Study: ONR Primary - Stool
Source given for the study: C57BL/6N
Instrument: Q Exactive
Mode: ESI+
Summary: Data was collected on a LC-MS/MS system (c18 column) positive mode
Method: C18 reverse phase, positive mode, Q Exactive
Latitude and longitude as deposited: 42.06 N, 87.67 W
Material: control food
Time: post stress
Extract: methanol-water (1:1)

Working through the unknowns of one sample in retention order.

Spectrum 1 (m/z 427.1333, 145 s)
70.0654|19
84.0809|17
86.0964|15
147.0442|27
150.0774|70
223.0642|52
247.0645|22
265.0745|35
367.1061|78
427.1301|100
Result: Fragments with one fitting formula: 150.0774 C6H8N5+, 86.0964 C5H12N+, 84.0809 C5H10N+, 70.0654 C4H8N+. No confident formula. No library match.

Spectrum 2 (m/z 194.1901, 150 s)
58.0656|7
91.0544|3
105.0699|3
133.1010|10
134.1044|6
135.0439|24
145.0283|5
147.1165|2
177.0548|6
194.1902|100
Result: Fragments with one fitting formula: 58.0656 C3H8N+. No confident formula. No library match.

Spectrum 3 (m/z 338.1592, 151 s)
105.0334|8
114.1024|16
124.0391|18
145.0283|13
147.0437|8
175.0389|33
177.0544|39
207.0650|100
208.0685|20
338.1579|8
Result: Likely formula C17H23NO6 ([M+H]+, ion C17H24NO6+). (p = 0.83).
Peak formulas, by exact mass: 338.1579: C17H24NO6+ precursor; 207.0650: C11H11O4+; 177.0544: C10H9O3+; 175.0389: C10H7O3+; 147.0437: C9H7O2+; 145.0283: C9H5O2+; 124.0391: C6H6NO2+; 105.0334: C7H5O+
Candidates for C17H23NO6 [M+H]+, with the chance of each: CCC(C)C(NC(=O)C=Cc1cc(OC)c(O)c(OC)c1)C(=O)O (in silico) (10%); COc1cc(C=CC(=O)NC(CC(C)C)C(=O)O)cc(OC)c1O (in silico) (10%); other (80%)
